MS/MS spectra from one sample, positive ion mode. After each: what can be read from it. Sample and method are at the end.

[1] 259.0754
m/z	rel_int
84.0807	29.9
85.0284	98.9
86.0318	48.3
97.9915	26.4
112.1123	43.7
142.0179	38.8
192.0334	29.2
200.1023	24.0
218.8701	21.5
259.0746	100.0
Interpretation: By mass alone: 112.1123 C7H14N+, 85.0284 C4H5O2+, 84.0807 C5H10N+. Possible markers: 84.0807 (lysine or pipecolate immonium). The spectrum may be mixed. RT 5.7 min. Collision energy 32.

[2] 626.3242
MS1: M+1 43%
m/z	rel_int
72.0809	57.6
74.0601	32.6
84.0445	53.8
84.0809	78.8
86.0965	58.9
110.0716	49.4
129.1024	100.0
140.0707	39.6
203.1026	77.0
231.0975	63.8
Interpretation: By mass alone: 140.0707 C7H10NO2+, 129.1024 C6H13N2O+, 110.0716 C5H8N3+, 86.0965 C5H12N+, 84.0809 C5H10N+, 84.0445 C4H6NO+, 74.0601 C3H8NO+, 72.0809 C4H10N+. Possible markers: 110.0716 (histidine immonium), 86.0965 (leucine or isoleucine immonium), 84.0809 (lysine or pipecolate immonium). Tentative formulas, best first: C25H48N5O13+ 0.13. RT 5.8 min. Collision energy 32.

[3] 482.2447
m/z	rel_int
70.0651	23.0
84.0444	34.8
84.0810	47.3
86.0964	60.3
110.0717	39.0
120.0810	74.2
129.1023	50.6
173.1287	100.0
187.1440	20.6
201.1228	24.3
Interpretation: By mass alone: 173.1287 C8H17N2O2+, 129.1023 C6H13N2O+, 120.0810 C8H10N+, 110.0717 C5H8N3+, 86.0964 C5H12N+, 84.0810 C5H10N+, 84.0444 C4H6NO+, 70.0651 C4H8N+. Possible markers: 120.0810 (phenylalanine immonium), 110.0717 (histidine immonium), 86.0964 (leucine or isoleucine immonium). The spectrum may be mixed. RT 5.5 min. Collision energy 32.

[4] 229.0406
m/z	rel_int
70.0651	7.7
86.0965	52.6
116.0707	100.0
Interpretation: By mass alone: 70.0651 C4H8N+. Tentative formulas, best first: C5H14N2O4PS+ 0.10. The spectrum may be mixed. RT 5.6 min. Collision energy 32.

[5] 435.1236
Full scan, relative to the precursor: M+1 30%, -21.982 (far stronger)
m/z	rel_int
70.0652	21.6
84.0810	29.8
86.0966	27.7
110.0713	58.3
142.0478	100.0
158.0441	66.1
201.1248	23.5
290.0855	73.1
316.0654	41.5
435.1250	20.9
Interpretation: [M+Na]+ of C15H20N6O8, probably N6-Threonylcarbamoyladenosine, CC(O)C(NC(=O)Nc1ncnc2c1ncn2C1OC(CO)C(O)C1O)C(=O)O. Likely class: Purine nucleosides. RT 5.7 min. Collision energy 32.
Ranked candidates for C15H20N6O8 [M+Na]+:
  N6-Threonylcarbamoyladenosine, CC(O)C(NC(=O)Nc1ncnc2c1ncn2C1OC(CO)C(O)C1O)C(=O)O 0.73
  none of these 0.27
Peak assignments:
  70.0652 = C4H8N+
  84.0810 = C5H10N+
  86.0966 = C5H12N+
  110.0713 = C5H8N3+
  142.0478 = C4H9NNaO3+
  316.0654 = C11H11N5NaO5+
  435.1250 = precursor

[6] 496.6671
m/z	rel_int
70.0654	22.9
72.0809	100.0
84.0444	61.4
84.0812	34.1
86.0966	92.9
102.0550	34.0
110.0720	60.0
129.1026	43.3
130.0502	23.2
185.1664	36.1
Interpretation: By mass alone: 130.0502 C5H8NO3+, 129.1026 C6H13N2O+, 102.0550 C4H8NO2+, 86.0966 C5H12N+, 84.0812 C5H10N+, 84.0444 C4H6NO+, 72.0809 C4H10N+, 70.0654 C4H8N+. Possible markers: 86.0966 (leucine or isoleucine immonium), 84.0812 (lysine or pipecolate immonium), 84.0444 (glutamate or glutamine fragment). The spectrum may be mixed. RT 5.8 min. Collision energy 32.

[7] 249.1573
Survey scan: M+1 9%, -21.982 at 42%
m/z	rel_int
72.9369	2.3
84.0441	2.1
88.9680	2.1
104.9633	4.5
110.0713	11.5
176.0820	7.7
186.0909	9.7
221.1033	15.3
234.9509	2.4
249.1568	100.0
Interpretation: By mass alone: 84.0441 C4H6NO+. RT 5.6 min. Collision energy 32.

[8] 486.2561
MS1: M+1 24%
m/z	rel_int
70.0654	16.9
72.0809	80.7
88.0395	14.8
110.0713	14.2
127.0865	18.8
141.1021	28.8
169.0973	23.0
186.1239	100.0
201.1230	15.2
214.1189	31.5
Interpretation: By mass alone: 169.0973 C8H13N2O2+, 141.1021 C7H13N2O+, 127.0865 C6H11N2O+, 110.0713 C5H8N3+, 88.0395 C3H6NO2+, 72.0809 C4H10N+, 70.0654 C4H8N+. Possible markers: 70.0654 (proline immonium). Tentative formulas, best first: C21H36N5O8+ 0.43. RT 5.5 min. Collision energy 32.

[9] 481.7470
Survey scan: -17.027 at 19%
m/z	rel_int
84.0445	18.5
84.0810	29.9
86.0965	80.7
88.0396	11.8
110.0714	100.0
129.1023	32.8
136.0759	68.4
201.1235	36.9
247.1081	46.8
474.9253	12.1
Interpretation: By mass alone: 136.0759 C8H10NO+, 129.1023 C6H13N2O+, 110.0714 C5H8N3+, 88.0396 C3H6NO2+, 86.0965 C5H12N+, 84.0810 C5H10N+, 84.0445 C4H6NO+. Possible markers: 136.0759 (tyrosine immonium), 110.0714 (histidine immonium), 86.0965 (leucine or isoleucine immonium). RT 5.8 min. Collision energy 32.

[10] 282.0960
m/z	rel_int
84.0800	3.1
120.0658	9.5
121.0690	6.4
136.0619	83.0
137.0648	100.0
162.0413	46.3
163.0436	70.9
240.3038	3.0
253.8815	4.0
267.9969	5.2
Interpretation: By mass alone: 162.0413 C6H4N5O+, 136.0619 C5H6N5+, 120.0658 C4H10NO3+. Possible markers: 136.0619 (protonated adenine). The spectrum may be mixed. RT 5.8 min. Collision energy 32.

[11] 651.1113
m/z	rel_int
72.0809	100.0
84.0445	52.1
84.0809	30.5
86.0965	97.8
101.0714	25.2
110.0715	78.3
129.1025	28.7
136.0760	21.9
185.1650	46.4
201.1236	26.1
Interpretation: By mass alone: 136.0760 C8H10NO+, 129.1025 C6H13N2O+, 110.0715 C5H8N3+, 101.0714 C4H9N2O+, 86.0965 C5H12N+, 84.0809 C5H10N+, 84.0445 C4H6NO+, 72.0809 C4H10N+. Possible markers: 136.0760 (tyrosine immonium), 110.0715 (histidine immonium), 86.0965 (leucine or isoleucine immonium). The spectrum may be mixed. RT 5.5 min. Collision energy 32.

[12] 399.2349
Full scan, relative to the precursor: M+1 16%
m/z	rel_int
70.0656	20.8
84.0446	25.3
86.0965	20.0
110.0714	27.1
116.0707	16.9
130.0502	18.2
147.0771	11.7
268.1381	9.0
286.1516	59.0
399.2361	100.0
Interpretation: Tentative composition C17H31N6O5+. This spectrum alone may not be enough to confirm it. RT 5.7 min. Collision energy 32.
Peak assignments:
  70.0656 = C4H8N+
  84.0446 = C4H6NO+
  86.0965 = C5H12N+
  110.0714 = C5H8N3+
  116.0707 = C5H10NO2+
  130.0502 = C5H8NO3+
  147.0771 = C5H11N2O3+
  286.1516 = C11H20N5O4+
  399.2361 = precursor

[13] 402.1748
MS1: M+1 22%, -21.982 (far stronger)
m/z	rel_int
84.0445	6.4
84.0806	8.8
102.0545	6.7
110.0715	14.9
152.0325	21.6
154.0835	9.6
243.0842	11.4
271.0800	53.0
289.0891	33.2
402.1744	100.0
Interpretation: Likely formula C17H25N5O5 ([M+Na]+, ion C17H25N5NaO5+). Likely class: Polypeptides. RT 5.6 min. Collision energy 32.
Peak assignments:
  84.0445 = C4H6NO+
  84.0806 = C5H10N+
  102.0545 = C4H8NO2+
  110.0715 = C5H8N3+
  152.0325 = C5H7NNaO3+
  154.0835 = C6H13NNaO2+
  243.0842 = C9H13N3O5+•
  271.0800 = C11H12N4NaO3+
  402.1744 = precursor

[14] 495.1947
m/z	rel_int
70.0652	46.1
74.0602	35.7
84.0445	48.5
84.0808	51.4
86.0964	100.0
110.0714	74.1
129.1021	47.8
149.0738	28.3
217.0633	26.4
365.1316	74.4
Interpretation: By mass alone: 129.1021 C6H13N2O+, 110.0714 C5H8N3+, 86.0964 C5H12N+, 84.0808 C5H10N+, 84.0445 C4H6NO+, 74.0602 C3H8NO+, 70.0652 C4H8N+. Possible markers: 110.0714 (histidine immonium), 86.0964 (leucine or isoleucine immonium), 84.0808 (lysine or pipecolate immonium). The spectrum may be mixed. RT 5.7 min. Collision energy 32.

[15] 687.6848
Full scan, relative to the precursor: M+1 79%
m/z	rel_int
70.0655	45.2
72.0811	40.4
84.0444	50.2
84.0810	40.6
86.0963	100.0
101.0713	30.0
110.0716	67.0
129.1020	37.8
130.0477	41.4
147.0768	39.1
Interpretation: By mass alone: 147.0768 C5H11N2O3+, 129.1020 C6H13N2O+, 110.0716 C5H8N3+, 101.0713 C4H9N2O+, 86.0963 C5H12N+, 84.0810 C5H10N+, 84.0444 C4H6NO+, 72.0811 C4H10N+, 70.0655 C4H8N+. Possible markers: 110.0716 (histidine immonium), 86.0963 (leucine or isoleucine immonium), 84.0810 (lysine or pipecolate immonium). RT 5.8 min. Collision energy 32.

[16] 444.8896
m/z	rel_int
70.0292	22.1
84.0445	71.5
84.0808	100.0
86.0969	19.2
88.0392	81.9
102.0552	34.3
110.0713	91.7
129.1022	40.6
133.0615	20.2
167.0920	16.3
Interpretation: By mass alone: 129.1022 C6H13N2O+, 110.0713 C5H8N3+, 102.0552 C4H8NO2+, 88.0392 C3H6NO2+, 86.0969 C5H12N+, 84.0808 C5H10N+, 84.0445 C4H6NO+, 70.0292 C3H4NO+. Possible markers: 110.0713 (histidine immonium), 86.0969 (leucine or isoleucine immonium), 84.0808 (lysine or pipecolate immonium). The spectrum may be mixed. RT 5.7 min. Collision energy 32.

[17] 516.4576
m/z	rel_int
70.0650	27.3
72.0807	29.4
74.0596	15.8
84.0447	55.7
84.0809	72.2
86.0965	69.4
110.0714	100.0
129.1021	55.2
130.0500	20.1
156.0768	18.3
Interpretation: By mass alone: 156.0768 C6H10N3O2+, 130.0500 C5H8NO3+, 129.1021 C6H13N2O+, 110.0714 C5H8N3+, 86.0965 C5H12N+, 84.0809 C5H10N+, 84.0447 C4H6NO+, 74.0596 C3H8NO+, 72.0807 C4H10N+, 70.0650 C4H8N+. Possible markers: 110.0714 (histidine immonium), 86.0965 (leucine or isoleucine immonium), 84.0809 (lysine or pipecolate immonium). RT 5.8 min. Collision energy 32.

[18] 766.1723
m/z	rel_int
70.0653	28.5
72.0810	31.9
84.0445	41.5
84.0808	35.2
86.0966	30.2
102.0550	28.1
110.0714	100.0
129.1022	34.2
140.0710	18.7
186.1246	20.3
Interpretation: By mass alone: 140.0710 C7H10NO2+, 129.1022 C6H13N2O+, 110.0714 C5H8N3+, 102.0550 C4H8NO2+, 86.0966 C5H12N+, 84.0808 C5H10N+, 84.0445 C4H6NO+, 72.0810 C4H10N+, 70.0653 C4H8N+. Possible markers: 110.0714 (histidine immonium), 86.0966 (leucine or isoleucine immonium), 84.0808 (lysine or pipecolate immonium). The spectrum may be mixed. RT 5.8 min. Collision energy 32.

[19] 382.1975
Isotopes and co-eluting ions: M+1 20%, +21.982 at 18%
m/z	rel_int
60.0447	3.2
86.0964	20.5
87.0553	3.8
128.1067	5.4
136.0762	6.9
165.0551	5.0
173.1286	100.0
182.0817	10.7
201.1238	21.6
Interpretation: Tentatively Ser-Leu-Tyr, CC(C)CC(NC(=O)C(N)CO)C(=O)NC(Cc1ccc(O)cc1)C(=O)O or a related isomer (C18H27N3O6, [M+H]+). Likely class: Polypeptides. RT 5.7 min. Collision energy 32.
Ranked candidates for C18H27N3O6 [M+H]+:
  Ser-Ile-Tyr, CCC(C)C(NC(=O)C(N)CO)C(=O)NC(Cc1ccc(O)cc1)C(=O)O 0.07
  Ser-Leu-Tyr, CC(C)CC(NC(=O)C(N)CO)C(=O)NC(Cc1ccc(O)cc1)C(=O)O 0.06
  none of these 0.87
Peak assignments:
  86.0964 = C5H12N+
  128.1067 = C7H14NO+
  136.0762 = C8H10NO+
  165.0551 = C9H9O3+
  173.1286 = C8H17N2O2+
  182.0817 = C9H12NO3+
  201.1238 = C9H17N2O3+

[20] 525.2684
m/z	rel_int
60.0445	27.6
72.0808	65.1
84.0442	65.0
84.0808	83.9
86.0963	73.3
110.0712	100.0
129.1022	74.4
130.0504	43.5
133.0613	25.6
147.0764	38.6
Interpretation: By mass alone: 147.0764 C5H11N2O3+, 130.0504 C5H8NO3+, 129.1022 C6H13N2O+, 110.0712 C5H8N3+, 86.0963 C5H12N+, 84.0808 C5H10N+, 84.0442 C4H6NO+, 72.0808 C4H10N+, 60.0445 C2H6NO+. Possible markers: 110.0712 (histidine immonium), 86.0963 (leucine or isoleucine immonium), 84.0808 (lysine or pipecolate immonium). The spectrum may be mixed. RT 5.5 min. Collision energy 32.

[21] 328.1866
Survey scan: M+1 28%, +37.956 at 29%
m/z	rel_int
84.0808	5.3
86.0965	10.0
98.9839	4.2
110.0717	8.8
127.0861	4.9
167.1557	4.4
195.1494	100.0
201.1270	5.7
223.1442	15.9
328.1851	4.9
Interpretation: Tentative composition C15H26N3O5+. This spectrum alone may not be enough to confirm it. RT 5.7 min. Collision energy 32.
Ranked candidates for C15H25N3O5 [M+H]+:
  CC(C)C(NC(=O)C1CC(O)CN1C(=O)C1CCCN1)C(=O)O (in silico) 0.14
  none of these 0.86
Peak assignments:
  84.0808 = C5H10N+
  86.0965 = C5H12N+
  110.0717 = C5H8N3+
  127.0861 = C6H11N2O+
  195.1494 = C11H19N2O+
  201.1270 = C14H17O+
  223.1442 = C12H19N2O2+
  328.1851 = precursor

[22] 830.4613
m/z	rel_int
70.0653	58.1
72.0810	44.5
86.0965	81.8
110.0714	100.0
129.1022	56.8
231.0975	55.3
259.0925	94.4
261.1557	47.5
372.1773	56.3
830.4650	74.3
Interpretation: By mass alone: 129.1022 C6H13N2O+, 110.0714 C5H8N3+, 86.0965 C5H12N+, 72.0810 C4H10N+, 70.0653 C4H8N+. Possible markers: 110.0714 (histidine immonium), 86.0965 (leucine or isoleucine immonium), 70.0653 (proline immonium). The spectrum may be mixed. RT 5.6 min. Collision energy 32.

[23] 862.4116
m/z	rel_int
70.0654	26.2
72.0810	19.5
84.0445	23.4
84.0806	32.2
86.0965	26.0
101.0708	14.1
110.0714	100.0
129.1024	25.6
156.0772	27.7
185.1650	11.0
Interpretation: By mass alone: 156.0772 C6H10N3O2+, 129.1024 C6H13N2O+, 110.0714 C5H8N3+, 101.0708 C4H9N2O+, 86.0965 C5H12N+, 84.0806 C5H10N+, 84.0445 C4H6NO+, 72.0810 C4H10N+, 70.0654 C4H8N+. Possible markers: 110.0714 (histidine immonium), 86.0965 (leucine or isoleucine immonium), 84.0806 (lysine or pipecolate immonium). The spectrum may be mixed. RT 5.8 min. Collision energy 32.

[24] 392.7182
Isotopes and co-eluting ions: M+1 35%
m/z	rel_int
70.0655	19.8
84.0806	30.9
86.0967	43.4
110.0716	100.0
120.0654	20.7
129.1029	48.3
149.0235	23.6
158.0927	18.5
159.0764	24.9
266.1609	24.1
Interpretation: By mass alone: 159.0764 C6H11N2O3+, 158.0927 C6H12N3O2+, 129.1029 C6H13N2O+, 120.0654 C4H10NO3+, 110.0716 C5H8N3+, 86.0967 C5H12N+, 84.0806 C5H10N+, 70.0655 C4H8N+. Possible markers: 110.0716 (histidine immonium), 86.0967 (leucine or isoleucine immonium), 84.0806 (lysine or pipecolate immonium). RT 5.5 min. Collision energy 32.

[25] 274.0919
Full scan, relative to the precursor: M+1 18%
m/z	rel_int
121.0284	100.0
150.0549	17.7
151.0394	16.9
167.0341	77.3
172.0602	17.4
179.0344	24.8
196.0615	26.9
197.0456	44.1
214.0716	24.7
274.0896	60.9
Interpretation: Precursor loses C2H4O2 to 214.0716. RT 5.6 min. Collision energy 32.

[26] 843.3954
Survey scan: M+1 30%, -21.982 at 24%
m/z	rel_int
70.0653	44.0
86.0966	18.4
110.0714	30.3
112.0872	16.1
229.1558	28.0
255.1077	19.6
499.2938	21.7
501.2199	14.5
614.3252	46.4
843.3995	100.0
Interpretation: By mass alone: 112.0872 C5H10N3+, 110.0714 C5H8N3+, 86.0966 C5H12N+, 70.0653 C4H8N+. Possible markers: 110.0714 (histidine immonium), 86.0966 (leucine or isoleucine immonium), 70.0653 (proline immonium). RT 5.5 min. Collision energy 32.

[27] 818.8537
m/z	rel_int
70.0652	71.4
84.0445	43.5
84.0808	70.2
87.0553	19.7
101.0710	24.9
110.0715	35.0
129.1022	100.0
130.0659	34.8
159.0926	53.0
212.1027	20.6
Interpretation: By mass alone: 129.1022 C6H13N2O+, 110.0715 C5H8N3+, 101.0710 C4H9N2O+, 87.0553 C3H7N2O+, 84.0808 C5H10N+, 84.0445 C4H6NO+, 70.0652 C4H8N+. Possible markers: 110.0715 (histidine immonium), 84.0808 (lysine or pipecolate immonium), 84.0445 (glutamate or glutamine fragment). The spectrum may be mixed. RT 5.7 min. Collision energy 32.

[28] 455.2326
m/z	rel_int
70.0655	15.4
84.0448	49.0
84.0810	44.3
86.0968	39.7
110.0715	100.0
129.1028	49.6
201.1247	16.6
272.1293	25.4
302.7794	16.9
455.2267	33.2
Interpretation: By mass alone: 129.1028 C6H13N2O+, 110.0715 C5H8N3+, 86.0968 C5H12N+, 84.0810 C5H10N+, 84.0448 C4H6NO+, 70.0655 C4H8N+. Possible markers: 110.0715 (histidine immonium), 86.0968 (leucine or isoleucine immonium), 84.0810 (lysine or pipecolate immonium). The spectrum may be mixed. RT 5.8 min. Collision energy 32.

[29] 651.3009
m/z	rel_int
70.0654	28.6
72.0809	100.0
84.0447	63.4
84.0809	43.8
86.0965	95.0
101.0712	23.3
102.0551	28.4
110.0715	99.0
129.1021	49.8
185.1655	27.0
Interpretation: By mass alone: 129.1021 C6H13N2O+, 110.0715 C5H8N3+, 102.0551 C4H8NO2+, 101.0712 C4H9N2O+, 86.0965 C5H12N+, 84.0809 C5H10N+, 84.0447 C4H6NO+, 72.0809 C4H10N+, 70.0654 C4H8N+. Possible markers: 110.0715 (histidine immonium), 86.0965 (leucine or isoleucine immonium), 84.0809 (lysine or pipecolate immonium). The spectrum may be mixed. RT 5.8 min. Collision energy 32.

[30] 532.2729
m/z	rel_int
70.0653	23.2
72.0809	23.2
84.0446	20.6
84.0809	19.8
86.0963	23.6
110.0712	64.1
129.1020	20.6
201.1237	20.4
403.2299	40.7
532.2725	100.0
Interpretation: Likely formula C21H37N7O9 ([M+H]+, ion C21H38N7O9+). Likely class: Polypeptides. This scan alone may not settle the call. The spectrum may be mixed. RT 5.6 min. Collision energy 32.
Ranked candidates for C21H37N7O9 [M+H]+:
  CC(C)C(N)C(=O)NC(CCCNC(=N)N)C(=O)NC(CCC(=O)O)C(=O)NC(CCC(=O)O)C(=O)O (in silico) 0.12
  none of these 0.88
Peak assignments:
  70.0653 = C4H8N+
  72.0809 = C4H10N+
  84.0446 = C4H6NO+
  84.0809 = C5H10N+
  86.0963 = C5H12N+
  110.0712 = C5H8N3+
  129.1020 = C6H13N2O+
  201.1237 = C9H17N2O3+
  403.2299 = C16H31N6O6+
  532.2725 = precursor

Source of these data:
Source: Homo sapiens
Mass spectrometer: Thermo Q Exactive HF-X Orbitrap
Sample metadata: material: seminal plasma; clinical group: normal semen quality; birth outcome: Live birth; chromatography: Reversed phase; Acquity UPLC HSS T3 C18 (100 x 2.1mm, 1.8um); seminal quality: NSQ
Dataset: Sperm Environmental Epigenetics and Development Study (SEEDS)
